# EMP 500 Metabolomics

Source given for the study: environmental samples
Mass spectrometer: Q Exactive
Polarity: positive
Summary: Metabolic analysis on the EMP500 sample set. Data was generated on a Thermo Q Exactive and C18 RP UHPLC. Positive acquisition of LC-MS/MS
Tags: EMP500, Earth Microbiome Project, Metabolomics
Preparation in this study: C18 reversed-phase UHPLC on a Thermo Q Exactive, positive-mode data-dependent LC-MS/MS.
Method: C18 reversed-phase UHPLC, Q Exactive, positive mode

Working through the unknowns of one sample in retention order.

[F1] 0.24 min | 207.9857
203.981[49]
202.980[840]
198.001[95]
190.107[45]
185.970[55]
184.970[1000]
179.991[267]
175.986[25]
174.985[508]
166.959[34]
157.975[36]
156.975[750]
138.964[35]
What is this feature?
Likely inorganic or metal-containing ion. Estimated probability 0.80.

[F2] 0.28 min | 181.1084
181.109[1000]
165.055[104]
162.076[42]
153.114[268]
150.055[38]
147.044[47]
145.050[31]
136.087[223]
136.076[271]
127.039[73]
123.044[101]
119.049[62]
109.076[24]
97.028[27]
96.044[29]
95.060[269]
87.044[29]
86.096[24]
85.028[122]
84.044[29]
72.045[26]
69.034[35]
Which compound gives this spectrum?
Losses from the precursor: CO to 153.114, CH3NO to 136.087. Small ions: 153.114 C7H13N4+, 136.087 C7H10N3+, 136.076 C8H10NO+, 123.044 C7H7O2+, 109.076 C6H9N2+, 96.044 C5H6NO+, 95.060 C5H7N2+, 86.096 C5H12N+, 84.044 C4H6NO+, 72.045 C3H6NO+. Commonly read as 136.076 (tyrosine immonium), though other structures fit. Candidate ion formulas, none certain: C8H13N4O+ 0.39.

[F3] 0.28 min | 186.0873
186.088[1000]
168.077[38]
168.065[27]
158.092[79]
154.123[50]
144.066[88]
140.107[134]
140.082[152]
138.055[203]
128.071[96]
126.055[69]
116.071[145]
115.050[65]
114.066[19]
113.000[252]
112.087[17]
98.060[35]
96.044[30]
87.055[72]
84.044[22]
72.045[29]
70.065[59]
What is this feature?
Best ion formula, uncertain: C7H12N3O3+. Estimated probability 0.56.
Annotated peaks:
186.088 = C7H12N3O3+ precursor
168.077 = C7H10N3O2+
158.092 = C6H12N3O2+
144.066 = C6H10NO3+
140.082 = C6H10N3O+
128.071 = C6H10NO2+
126.055 = C6H8NO2+
116.071 = C5H10NO2+
115.050 = C4H7N2O2+
114.066 = C4H8N3O+
112.087 = C5H10N3+
98.060 = C5H8NO+
96.044 = C5H6NO+
87.055 = C3H7N2O+
84.044 = C4H6NO+
72.045 = C3H6NO+
70.065 = C4H8N+

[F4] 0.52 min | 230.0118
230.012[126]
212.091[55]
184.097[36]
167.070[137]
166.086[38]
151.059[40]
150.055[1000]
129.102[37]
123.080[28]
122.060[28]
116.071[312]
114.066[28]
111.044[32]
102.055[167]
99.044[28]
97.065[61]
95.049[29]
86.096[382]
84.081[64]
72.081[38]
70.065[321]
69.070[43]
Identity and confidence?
Best ion formula, uncertain: C8H8NO5S+.

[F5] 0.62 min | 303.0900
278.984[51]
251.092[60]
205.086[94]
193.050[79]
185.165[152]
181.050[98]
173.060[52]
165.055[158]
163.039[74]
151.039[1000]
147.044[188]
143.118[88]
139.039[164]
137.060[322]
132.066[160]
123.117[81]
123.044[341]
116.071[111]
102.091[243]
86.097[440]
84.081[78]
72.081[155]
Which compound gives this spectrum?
Small ions: 139.039 C7H7O3+, 123.117 C9H15+, 123.044 C7H7O2+, 102.091 C5H12NO+, 86.097 C5H12N+, 84.081 C5H10N+, 72.081 C4H10N+. Commonly read as 86.097 (leucine or isoleucine immonium), though other structures fit.

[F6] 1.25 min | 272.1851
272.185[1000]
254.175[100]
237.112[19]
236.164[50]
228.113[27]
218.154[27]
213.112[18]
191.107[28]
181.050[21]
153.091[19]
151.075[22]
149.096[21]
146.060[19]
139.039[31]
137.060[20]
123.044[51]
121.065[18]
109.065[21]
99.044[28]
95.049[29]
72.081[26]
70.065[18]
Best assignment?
Best ion formula, uncertain: C14H26NO4+. Estimated probability 0.83.
Annotated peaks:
272.185 = C14H26NO4+ precursor
254.175 = C14H24NO3+
236.164 = C14H22NO2+
218.154 = C14H20NO+
213.112 = C11H17O4+
191.107 = C12H15O2+
153.091 = C9H13O2+
149.096 = C10H13O+
146.060 = C9H8NO+
139.039 = C7H7O3+
137.060 = C8H9O2+
123.044 = C7H7O2+
121.065 = C8H9O+
109.065 = C7H9O+
99.044 = C5H7O2+
95.049 = C6H7O+
72.081 = C4H10N+
70.065 = C4H8N+

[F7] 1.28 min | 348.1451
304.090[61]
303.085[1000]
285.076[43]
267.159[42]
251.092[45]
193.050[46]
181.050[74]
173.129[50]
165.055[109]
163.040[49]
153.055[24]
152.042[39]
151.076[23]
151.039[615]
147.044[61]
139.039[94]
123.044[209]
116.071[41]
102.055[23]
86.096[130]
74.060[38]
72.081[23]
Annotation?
C18H22NO6+; most likely C18H21NO6 as [M+H]+. No structure assigned. Estimated probability 0.84.
Annotated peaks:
303.085 = C16H15O6+
285.076 = C16H13O5+
251.092 = C13H15O5+
193.050 = C10H9O4+
181.050 = C9H9O4+
165.055 = C9H9O3+
163.040 = C9H7O3+
151.039 = C8H7O3+
147.044 = C9H7O2+
139.039 = C7H7O3+
123.044 = C7H7O2+
116.071 = C5H10NO2+
86.096 = C5H12N+

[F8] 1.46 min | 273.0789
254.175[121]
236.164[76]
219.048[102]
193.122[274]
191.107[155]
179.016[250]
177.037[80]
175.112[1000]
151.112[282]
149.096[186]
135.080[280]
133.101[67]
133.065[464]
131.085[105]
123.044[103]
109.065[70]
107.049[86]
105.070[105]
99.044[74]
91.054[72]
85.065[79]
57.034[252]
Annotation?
C12H17O5S+; most likely C12H16O5S as [M+H]+. No structure assigned. Estimated probability 0.80.
Annotated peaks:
219.048 = C12H11O2S+
193.122 = C12H17O2+
191.107 = C12H15O2+
179.016 = C9H7O2S+
177.037 = C10H9OS+
175.112 = C12H15O+
151.112 = C10H15O+
149.096 = C10H13O+
135.080 = C9H11O+
133.101 = C10H13+
133.065 = C9H9O+
131.085 = C10H11+
123.044 = C7H7O2+
109.065 = C7H9O+
107.049 = C7H7O+
105.070 = C8H9+
99.044 = C5H7O2+
91.054 = C7H7+
85.065 = C5H9O+
57.034 = C3H5O+

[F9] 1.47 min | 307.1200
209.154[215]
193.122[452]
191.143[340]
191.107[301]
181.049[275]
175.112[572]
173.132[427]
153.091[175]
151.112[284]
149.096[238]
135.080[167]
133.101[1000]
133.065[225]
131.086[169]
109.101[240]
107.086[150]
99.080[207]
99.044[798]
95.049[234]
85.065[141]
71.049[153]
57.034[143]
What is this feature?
Candidate ion formulas, none certain: C16H20ClN2O2+ 0.73; C13H23O6S+ 0.09. Top candidate: [M+H]+ of C16H19ClN2O2. If C16H20ClN2O2+: assigned ions: 193.122 C12H17O2+, 191.143 C13H19O+, 191.107 C12H15O2+, 175.112 C12H15O+, 173.132 C13H17+, 153.091 C9H13O2+, 151.112 C10H15O+, 149.096 C10H13O+, 135.080 C9H11O+, 133.101 C10H13+, 133.065 C9H9O+, 131.086 C10H11+, 109.101 C8H13+, 107.086 C8H11+, 99.080 C6H11O+, 99.044 C5H7O2+, 95.049 C6H7O+, 85.065 C5H9O+, 71.049 C4H7O+, 57.034 C3H5O+.

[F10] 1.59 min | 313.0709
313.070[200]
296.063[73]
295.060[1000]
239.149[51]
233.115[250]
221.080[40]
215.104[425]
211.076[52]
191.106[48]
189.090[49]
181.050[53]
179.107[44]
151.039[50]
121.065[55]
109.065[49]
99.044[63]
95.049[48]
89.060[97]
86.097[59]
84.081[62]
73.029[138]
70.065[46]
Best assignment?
Losses from the precursor: H2O to 295.060, SO3 to 233.115. Small ions: 99.044 C5H7O2+, 89.060 C4H9O2+, 86.097 C5H12N+, 84.081 C5H10N+, 73.029 C3H5O2+. Candidate ion formulas, none certain: C12H18NaO6S+ 0.12.

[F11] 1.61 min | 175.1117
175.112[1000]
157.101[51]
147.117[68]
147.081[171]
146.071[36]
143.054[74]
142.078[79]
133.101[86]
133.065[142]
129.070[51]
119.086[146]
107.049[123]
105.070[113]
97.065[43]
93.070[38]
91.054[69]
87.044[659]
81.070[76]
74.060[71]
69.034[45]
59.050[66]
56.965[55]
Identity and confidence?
Ion formula C12H15O+; adduct and structure open. Estimated probability 0.98.
Annotated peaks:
175.112 = C12H15O+ precursor
157.101 = C12H13+
147.117 = C11H15+
147.081 = C10H11O+
142.078 = C11H10+•
133.101 = C10H13+
133.065 = C9H9O+
129.070 = C10H9+
119.086 = C9H11+
107.049 = C7H7O+
105.070 = C8H9+
97.065 = C6H9O+
93.070 = C7H9+
91.054 = C7H7+
81.070 = C6H9+
69.034 = C4H5O+
59.050 = C3H7O+

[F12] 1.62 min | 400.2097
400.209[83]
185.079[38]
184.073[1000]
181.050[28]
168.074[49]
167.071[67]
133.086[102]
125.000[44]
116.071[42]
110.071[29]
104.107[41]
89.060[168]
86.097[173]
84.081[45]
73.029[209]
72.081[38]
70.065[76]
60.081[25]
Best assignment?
Tentatively the lipid LPC 8:0;O (C16H34NO8P, [M+H]+). This scan alone may not settle the call. Estimated probability 0.73.
Annotated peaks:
400.209 = C16H35NO8P+ precursor
184.073 = C5H15NO4P+
167.071 = C9H11O3+
133.086 = C6H13O3+
125.000 = C2H6O4P+
116.071 = C5H10NO2+
104.107 = C5H14NO+
89.060 = C4H9O2+
86.097 = C5H12N+
84.081 = C5H10N+
73.029 = C3H5O2+
70.065 = C4H8N+

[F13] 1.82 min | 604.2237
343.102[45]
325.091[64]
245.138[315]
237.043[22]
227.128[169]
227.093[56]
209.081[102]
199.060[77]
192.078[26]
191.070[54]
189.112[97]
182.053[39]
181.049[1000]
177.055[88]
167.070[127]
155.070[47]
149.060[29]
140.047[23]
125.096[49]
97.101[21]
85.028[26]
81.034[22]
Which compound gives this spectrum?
[M+NH4]+ of C26H34O15; a weak lead is COc1cc(C(=O)OCC2OC(OC(CO)C(O)c3cc(OC)c(O)c(OC)c3)C(O)C(O)C2O)cc(OC)c1O or something close to it. Class: Tannins. Estimated probability 0.51.
Annotated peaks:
343.102 = C15H19O9+
325.091 = C15H17O8+
245.138 = C12H21O5+
227.128 = C12H19O4+
209.081 = C11H13O4+
199.060 = C9H11O5+
191.070 = C11H11O3+
189.112 = C9H17O4+
181.049 = C9H9O4+
177.055 = C10H9O3+
167.070 = C9H11O3+
155.070 = C8H11O3+
125.096 = C8H13O+
Structure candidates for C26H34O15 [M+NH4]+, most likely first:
COc1cc(C(=O)OCC2OC(OC(CO)C(O)c3cc(OC)c(O)c(OC)c3)C(O)C(O)C2O)cc(OC)c1O, p=34%
COc1cc(C(=O)OCC2OC(Oc3c(OC)cc(C(O)C(O)CO)cc3OC)C(O)C(O)C2O)cc(OC)c1O (in silico), p=4%
not listed, p=62%

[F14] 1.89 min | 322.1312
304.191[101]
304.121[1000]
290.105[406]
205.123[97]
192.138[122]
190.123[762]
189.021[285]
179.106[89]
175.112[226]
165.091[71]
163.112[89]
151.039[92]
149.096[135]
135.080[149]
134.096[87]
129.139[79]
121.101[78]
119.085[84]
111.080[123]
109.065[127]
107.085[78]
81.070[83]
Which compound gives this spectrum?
Best ion formula, uncertain: C16H21ClN3O2+. Estimated probability 0.59.
Annotated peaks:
304.121 = C16H19ClN3O+
290.105 = C15H17ClN3O+
205.123 = C13H17O2+
192.138 = C12H18NO+
190.123 = C12H16NO+
189.021 = C10H6ClN2+
179.106 = C11H15O2+
175.112 = C12H15O+
165.091 = C10H13O2+
163.112 = C11H15O+
149.096 = C10H13O+
135.080 = C9H11O+
134.096 = C9H12N+
129.139 = C7H17N2+
121.101 = C9H13+
119.085 = C9H11+
111.080 = C7H11O+
109.065 = C7H9O+
107.085 = C8H11+
81.070 = C6H9+

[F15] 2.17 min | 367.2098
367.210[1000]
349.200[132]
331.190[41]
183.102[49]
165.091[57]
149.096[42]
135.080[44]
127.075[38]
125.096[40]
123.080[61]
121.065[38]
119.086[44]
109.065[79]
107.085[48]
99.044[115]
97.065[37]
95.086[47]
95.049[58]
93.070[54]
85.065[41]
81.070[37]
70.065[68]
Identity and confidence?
Losses from the precursor: H2O to 349.200, 2 H2O to 331.190. Small ions: 149.096 C10H13O+, 135.080 C9H11O+, 127.075 C7H11O2+, 125.096 C8H13O+, 123.080 C8H11O+, 121.065 C8H9O+, 119.086 C9H11+, 109.065 C7H9O+, 107.085 C8H11+, 99.044 C5H7O2+, 97.065 C6H9O+, 95.086 C7H11+, 95.049 C6H7O+, 93.070 C7H9+, 85.065 C5H9O+, 81.070 C6H9+, 70.065 C4H8N+. Commonly read as 70.065 (proline immonium), though other structures fit.

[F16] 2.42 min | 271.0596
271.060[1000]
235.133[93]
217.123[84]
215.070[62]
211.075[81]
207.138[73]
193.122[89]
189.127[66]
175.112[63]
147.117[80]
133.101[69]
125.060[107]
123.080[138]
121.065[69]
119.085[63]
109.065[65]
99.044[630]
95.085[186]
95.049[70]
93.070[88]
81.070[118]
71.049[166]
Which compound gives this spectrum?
Small ions: 125.060 C7H9O2+, 121.065 C8H9O+, 119.085 C9H11+, 109.065 C7H9O+, 99.044 C5H7O2+, 95.049 C6H7O+, 93.070 C7H9+, 81.070 C6H9+, 71.049 C4H7O+. Candidate ion formulas, none certain: C15H11O5+ 0.65. Top candidate: [M+H]+ of C15H10O5.

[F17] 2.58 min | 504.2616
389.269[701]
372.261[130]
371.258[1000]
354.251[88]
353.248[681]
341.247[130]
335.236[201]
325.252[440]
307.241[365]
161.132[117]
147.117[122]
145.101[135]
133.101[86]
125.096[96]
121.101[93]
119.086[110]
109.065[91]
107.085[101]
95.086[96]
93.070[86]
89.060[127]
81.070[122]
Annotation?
C24H42NO8S+; most likely C24H38O8S as [M+NH4]+. No structure assigned.

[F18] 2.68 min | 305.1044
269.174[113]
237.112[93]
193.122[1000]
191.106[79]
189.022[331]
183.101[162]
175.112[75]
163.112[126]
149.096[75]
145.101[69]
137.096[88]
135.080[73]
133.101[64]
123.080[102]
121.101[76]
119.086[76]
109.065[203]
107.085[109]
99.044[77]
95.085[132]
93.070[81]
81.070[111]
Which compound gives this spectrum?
Candidate ion formulas, none certain: C13H21O6S+ 0.66; C16H18ClN2O2+ 0.27. Top candidate: [M+H]+ of C13H20O6S. If C13H21O6S+: assigned ions: 237.112 C13H17O4+, 193.122 C12H17O2+, 191.106 C12H15O2+, 189.022 C7H9O4S+, 183.101 C10H15O3+, 175.112 C12H15O+, 163.112 C11H15O+, 149.096 C10H13O+, 145.101 C11H13+, 137.096 C9H13O+, 135.080 C9H11O+, 133.101 C10H13+, 123.080 C8H11O+, 121.101 C9H13+, 119.086 C9H11+, 109.065 C7H9O+, 107.085 C8H11+, 99.044 C5H7O2+, 95.085 C7H11+, 93.070 C7H9+, 81.070 C6H9+.

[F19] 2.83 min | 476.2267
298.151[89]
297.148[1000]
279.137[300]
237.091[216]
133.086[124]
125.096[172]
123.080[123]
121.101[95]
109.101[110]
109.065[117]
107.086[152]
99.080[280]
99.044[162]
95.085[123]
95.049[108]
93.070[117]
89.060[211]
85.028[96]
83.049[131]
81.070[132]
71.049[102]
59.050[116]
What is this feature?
Best ion formula, uncertain: C25H34NO8+. Estimated probability 0.59.
Annotated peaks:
297.148 = C19H21O3+
279.137 = C19H19O2+
237.091 = C16H13O2+
133.086 = C6H13O3+
125.096 = C8H13O+
123.080 = C8H11O+
121.101 = C9H13+
109.101 = C8H13+
109.065 = C7H9O+
107.086 = C8H11+
99.080 = C6H11O+
99.044 = C5H7O2+
95.085 = C7H11+
95.049 = C6H7O+
93.070 = C7H9+
89.060 = C4H9O2+
85.028 = C4H5O2+
83.049 = C5H7O+
81.070 = C6H9+
71.049 = C4H7O+
59.050 = C3H7O+

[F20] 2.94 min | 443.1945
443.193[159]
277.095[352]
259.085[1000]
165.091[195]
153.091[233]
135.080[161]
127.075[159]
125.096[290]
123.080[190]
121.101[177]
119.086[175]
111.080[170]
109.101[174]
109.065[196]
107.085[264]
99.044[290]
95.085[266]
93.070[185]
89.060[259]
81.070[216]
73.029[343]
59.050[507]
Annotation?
Small ions: 135.080 C9H11O+, 127.075 C7H11O2+, 125.096 C8H13O+, 123.080 C8H11O+, 121.101 C9H13+, 119.086 C9H11+, 111.080 C7H11O+, 109.101 C8H13+, 109.065 C7H9O+, 107.085 C8H11+, 99.044 C5H7O2+, 95.085 C7H11+, 93.070 C7H9+, 89.060 C4H9O2+, 81.070 C6H9+, 73.029 C3H5O2+, 59.050 C3H7O+. Commonly read as 89.060 (polyethylene glycol unit), though other structures fit.

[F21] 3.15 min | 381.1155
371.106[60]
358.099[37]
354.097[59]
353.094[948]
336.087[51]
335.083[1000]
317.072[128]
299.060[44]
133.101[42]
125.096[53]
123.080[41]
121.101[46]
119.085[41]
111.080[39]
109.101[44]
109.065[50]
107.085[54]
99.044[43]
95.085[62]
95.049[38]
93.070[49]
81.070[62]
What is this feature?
Small ions: 125.096 C8H13O+, 109.065 C7H9O+, 107.085 C8H11+, 95.085 C7H11+, 81.070 C6H9+.

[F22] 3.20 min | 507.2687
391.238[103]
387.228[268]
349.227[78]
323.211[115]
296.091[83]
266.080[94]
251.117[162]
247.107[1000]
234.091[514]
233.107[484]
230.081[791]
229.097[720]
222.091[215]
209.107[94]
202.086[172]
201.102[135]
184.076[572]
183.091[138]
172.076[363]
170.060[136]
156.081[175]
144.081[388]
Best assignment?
Small ions: 156.081 C11H10N+, 144.081 C10H10N+. Candidate ion formulas, none certain: C26H39N2O8+ 0.26.
